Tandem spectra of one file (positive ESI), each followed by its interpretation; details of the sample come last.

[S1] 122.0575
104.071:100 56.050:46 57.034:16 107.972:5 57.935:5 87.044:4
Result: Ion formula probably C7H8NO+. Retention time: 22.0 min.

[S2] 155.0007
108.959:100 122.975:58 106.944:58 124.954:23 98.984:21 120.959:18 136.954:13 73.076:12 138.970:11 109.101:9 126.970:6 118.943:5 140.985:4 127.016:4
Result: Neutral losses: CH4O to 122.975, C2H6O to 108.959. Retention time: 21.9 min.

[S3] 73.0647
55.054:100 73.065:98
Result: Likely formula C4H8O ([M+H]+, ion C4H9O+). Class: Organooxygen compounds. Estimated probability 0.95. Retention time: 21.9 min.
Peak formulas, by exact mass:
73.065 C4H9O+ precursor
55.054 C4H7+ (loss of H2O)
Structure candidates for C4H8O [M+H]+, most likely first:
Butanone, CCC(C)=O (47%)
2-methylpropanal, CC(C)C=O (11%)
not listed (42%)

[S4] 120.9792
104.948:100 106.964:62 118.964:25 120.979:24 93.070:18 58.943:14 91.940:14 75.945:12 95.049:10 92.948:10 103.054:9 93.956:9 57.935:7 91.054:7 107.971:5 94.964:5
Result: Likely inorganic or metal-containing ion. Estimated probability 0.80. Retention time: 22.0 min.

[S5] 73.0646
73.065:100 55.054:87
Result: Likely formula C4H8O ([M+H]+, ion C4H9O+). Class: Organooxygen compounds. Estimated probability 0.95. Retention time: 22.1 min.
Peak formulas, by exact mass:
73.065 C4H9O+ precursor
55.054 C4H7+ (loss of H2O)
Structure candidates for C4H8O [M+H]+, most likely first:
Butanone, CCC(C)=O (47%)
2-methylpropanal, CC(C)C=O (11%)
not listed (42%)

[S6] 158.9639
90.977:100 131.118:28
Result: Likely inorganic or metal-containing ion. This scan alone may not settle the call. Estimated probability 0.78. Retention time: 22.1 min.

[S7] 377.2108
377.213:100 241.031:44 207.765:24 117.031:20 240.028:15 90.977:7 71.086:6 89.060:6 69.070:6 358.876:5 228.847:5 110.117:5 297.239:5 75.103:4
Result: By mass alone: 89.060 C4H9O2+, 71.086 C5H11+, 69.070 C5H9+. Retention time: 22.1 min.

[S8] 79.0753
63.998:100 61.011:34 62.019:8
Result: Ion formula probably C3H11O2+. This ion alone may not settle the call. Retention time: 22.1 min.

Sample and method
Instrument: Q Exactive HF
Extract: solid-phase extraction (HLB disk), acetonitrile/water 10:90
Setting: river, Luxembourg monitoring
Material: river surface water
Method: LC-HRMS Q Exactive HF, positive mode
Dataset: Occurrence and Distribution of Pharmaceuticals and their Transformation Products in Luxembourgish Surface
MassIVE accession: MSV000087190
